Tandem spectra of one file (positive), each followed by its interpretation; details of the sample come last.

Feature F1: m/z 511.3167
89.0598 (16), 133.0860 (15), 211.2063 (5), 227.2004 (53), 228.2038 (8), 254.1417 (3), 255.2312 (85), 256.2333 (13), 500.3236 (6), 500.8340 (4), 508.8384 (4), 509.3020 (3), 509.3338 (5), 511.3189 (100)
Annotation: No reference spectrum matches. No confident formula. Fragments with one fitting formula: 133.0860 C6H13O3+, 89.0598 C4H9O2+. Often a marker: 133.0860 (polyethylene glycol unit), 89.0598 (polyethylene glycol unit); isomers are possible. RT 404 s.

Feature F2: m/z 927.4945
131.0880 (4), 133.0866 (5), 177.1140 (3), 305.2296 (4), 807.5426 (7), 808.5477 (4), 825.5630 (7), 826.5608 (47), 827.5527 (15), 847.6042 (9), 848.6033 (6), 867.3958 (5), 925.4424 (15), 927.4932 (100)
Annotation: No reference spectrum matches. No confident formula. Fragments with one fitting formula: 133.0866 C6H13O3+. RT 359 s.

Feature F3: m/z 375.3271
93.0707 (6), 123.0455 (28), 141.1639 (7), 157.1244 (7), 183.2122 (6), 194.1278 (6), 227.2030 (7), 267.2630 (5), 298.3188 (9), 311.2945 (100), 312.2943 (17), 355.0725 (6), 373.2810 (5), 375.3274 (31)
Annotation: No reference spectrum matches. Tentative formulas, best first: C25H43O2+ (score 0.26, explains 29%). Fragments with one fitting formula: 141.1639 C10H21+, 93.0707 C7H9+. RT 496 s.

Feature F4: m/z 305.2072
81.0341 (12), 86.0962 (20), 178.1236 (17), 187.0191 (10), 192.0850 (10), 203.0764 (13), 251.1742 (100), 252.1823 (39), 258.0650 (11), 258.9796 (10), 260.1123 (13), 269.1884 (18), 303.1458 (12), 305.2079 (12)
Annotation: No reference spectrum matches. Tentative formulas, best first: C14H29N2O5+ (score 0.09, explains 36%). Neutral losses: 3 H2O to 251.1742. Fragments with one fitting formula: 86.0962 C5H12N+, 81.0341 C5H5O+. Often a marker: 86.0962 (leucine or isoleucine immonium); isomers are possible. RT 58 s.

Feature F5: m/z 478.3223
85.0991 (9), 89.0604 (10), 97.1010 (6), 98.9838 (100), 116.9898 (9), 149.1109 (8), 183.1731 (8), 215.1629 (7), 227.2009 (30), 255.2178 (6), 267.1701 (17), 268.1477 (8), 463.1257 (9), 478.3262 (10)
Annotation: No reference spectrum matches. No confident formula. Fragments with one fitting formula: 97.1010 C7H13+, 89.0604 C4H9O2+. RT 527 s.

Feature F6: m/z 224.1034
87.0477 (10), 112.0472 (24), 130.9641 (10), 140.0363 (9), 156.0777 (10), 163.0575 (15), 164.0866 (9), 165.0494 (9), 174.0731 (12), 194.9538 (10), 205.0656 (13), 206.0466 (13), 206.0925 (100, C10H12N3O2+), 207.0397 (9)
Annotation: Composition C10H14N3O3+; not identified further. A better scan would help confirm this. Confidence 0.96. RT 38 s.

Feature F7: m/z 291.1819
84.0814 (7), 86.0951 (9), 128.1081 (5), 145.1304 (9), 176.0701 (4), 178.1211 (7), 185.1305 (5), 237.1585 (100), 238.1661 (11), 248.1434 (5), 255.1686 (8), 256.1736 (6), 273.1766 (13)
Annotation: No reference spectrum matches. Tentative formulas, best first: C15H23N4O2+ (score 0.09, explains 41%). Fragments with one fitting formula: 84.0814 C5H10N+. RT 36 s.

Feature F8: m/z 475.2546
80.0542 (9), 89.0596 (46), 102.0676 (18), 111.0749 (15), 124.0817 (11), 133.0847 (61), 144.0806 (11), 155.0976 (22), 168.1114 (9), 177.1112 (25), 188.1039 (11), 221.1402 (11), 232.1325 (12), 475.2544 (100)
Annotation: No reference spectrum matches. No confident formula. Fragments with one fitting formula: 144.0806 C10H10N+, 89.0596 C4H9O2+. Often a marker: 89.0596 (polyethylene glycol unit); isomers are possible. RT 225 s.

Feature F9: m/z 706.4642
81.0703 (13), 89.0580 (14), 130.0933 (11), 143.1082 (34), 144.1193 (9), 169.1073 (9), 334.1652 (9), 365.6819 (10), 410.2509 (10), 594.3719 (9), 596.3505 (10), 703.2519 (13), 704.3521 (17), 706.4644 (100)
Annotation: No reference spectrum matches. No confident formula. Fragments with one fitting formula: 169.1073 C7H13N4O+, 81.0703 C6H9+. RT 266 s.

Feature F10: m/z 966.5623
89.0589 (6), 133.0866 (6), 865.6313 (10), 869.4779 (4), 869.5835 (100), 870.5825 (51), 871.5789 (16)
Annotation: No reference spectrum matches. No confident formula. Fragments with one fitting formula: 133.0866 C6H13O3+, 89.0589 C4H9O2+. RT 359 s.

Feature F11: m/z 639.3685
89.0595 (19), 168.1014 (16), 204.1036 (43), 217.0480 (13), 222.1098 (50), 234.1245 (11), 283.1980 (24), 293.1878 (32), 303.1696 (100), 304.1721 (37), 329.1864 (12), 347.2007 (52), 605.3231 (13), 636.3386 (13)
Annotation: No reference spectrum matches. No confident formula. Fragments with one fitting formula: 89.0595 C4H9O2+. Often a marker: 89.0595 (polyethylene glycol unit); isomers are possible. RT 261 s.

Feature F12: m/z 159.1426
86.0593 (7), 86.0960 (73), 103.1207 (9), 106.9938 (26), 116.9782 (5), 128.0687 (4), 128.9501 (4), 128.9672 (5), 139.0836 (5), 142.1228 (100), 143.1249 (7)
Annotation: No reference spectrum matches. No confident formula. RT 31 s.

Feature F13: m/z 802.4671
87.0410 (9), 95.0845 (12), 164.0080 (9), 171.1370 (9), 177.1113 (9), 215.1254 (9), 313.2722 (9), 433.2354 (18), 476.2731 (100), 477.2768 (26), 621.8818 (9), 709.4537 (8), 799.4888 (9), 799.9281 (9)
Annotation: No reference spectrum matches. No confident formula. Fragments with one fitting formula: 95.0845 C7H11+. RT 349 s.

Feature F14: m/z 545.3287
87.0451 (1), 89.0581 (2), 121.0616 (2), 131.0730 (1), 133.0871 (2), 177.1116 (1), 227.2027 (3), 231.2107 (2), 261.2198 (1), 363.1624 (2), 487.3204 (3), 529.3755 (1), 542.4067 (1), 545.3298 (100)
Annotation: Best ion formula, uncertain: C26H50NaO10+. RT 380 s.

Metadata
Source: Homo sapiens
MS platform: maXis impact HD
Study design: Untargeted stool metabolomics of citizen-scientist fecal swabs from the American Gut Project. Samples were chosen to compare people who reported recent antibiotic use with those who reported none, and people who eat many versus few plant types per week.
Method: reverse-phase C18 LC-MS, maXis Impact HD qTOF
Extract: 90% ethanol-water
Material: stool (fecal swab)
Project: American Gut Phase 1 - Metabolomics
